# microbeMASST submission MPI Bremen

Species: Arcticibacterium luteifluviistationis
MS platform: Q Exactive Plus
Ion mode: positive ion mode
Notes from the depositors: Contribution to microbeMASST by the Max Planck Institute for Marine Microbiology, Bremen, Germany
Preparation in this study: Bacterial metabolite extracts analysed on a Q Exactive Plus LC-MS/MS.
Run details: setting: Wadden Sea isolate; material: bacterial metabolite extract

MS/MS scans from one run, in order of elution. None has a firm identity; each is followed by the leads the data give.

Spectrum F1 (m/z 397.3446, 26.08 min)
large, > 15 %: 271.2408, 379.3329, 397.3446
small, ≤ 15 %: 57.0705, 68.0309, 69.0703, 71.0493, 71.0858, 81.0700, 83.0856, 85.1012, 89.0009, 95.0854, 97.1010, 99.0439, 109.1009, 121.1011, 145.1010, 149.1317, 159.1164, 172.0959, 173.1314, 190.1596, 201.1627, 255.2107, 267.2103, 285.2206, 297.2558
Peaks explained: 271.2408 C20H31+, 267.2103 C20H27+, 159.1164 C12H15+, 95.0854 C7H11+, 81.0700 C6H9+, 71.0493 C4H7O+. Ion formula C28H45O+; adduct and structure open.
Candidates for C28H44O [M+H]+, with the chance of each: Vitamin D2, C=C1CCC(O)CC1=CC=C1CCCC2(C)C1CCC2C(C)C=CC(C)C(C)C: 14%; C=C1CCC(O)CC1=CC=C1CCCC2(C)C1CC(=C)C2C(C)CCCC(C)C: 4%; CC(C)C(C)C=CC(C)C1CCC2C3=CC(O)C45CC4CCC5(C)C3CCC21C: 4%; none of these: 78%

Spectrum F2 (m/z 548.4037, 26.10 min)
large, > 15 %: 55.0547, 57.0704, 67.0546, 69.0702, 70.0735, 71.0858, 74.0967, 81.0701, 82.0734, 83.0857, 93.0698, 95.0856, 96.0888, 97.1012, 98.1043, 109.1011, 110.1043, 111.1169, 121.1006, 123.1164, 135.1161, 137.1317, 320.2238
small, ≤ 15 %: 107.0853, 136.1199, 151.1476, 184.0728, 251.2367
Tentative formulas, best first: C29H59NO6P+ (score 0.50, explains 86%). Top candidate: [M+H]+ of C29H58NO6P. Assuming C29H59NO6P+: fragments: 95.0856 C7H11+, 83.0857 C6H11+, 81.0701 C6H9+, 69.0702 C5H9+. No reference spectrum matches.

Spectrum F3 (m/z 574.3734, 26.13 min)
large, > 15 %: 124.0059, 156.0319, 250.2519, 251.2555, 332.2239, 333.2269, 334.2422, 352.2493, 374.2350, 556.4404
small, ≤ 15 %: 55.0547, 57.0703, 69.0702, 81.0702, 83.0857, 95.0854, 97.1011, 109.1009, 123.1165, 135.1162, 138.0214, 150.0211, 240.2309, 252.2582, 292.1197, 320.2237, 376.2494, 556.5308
Small ions: 123.1165 C9H15+, 109.1009 C8H13+, 97.1011 C7H13+, 95.0854 C7H11+, 83.0857 C6H11+, 81.0702 C6H9+, 69.0702 C5H9+, 57.0703 C4H9+. Formula: undetermined. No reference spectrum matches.
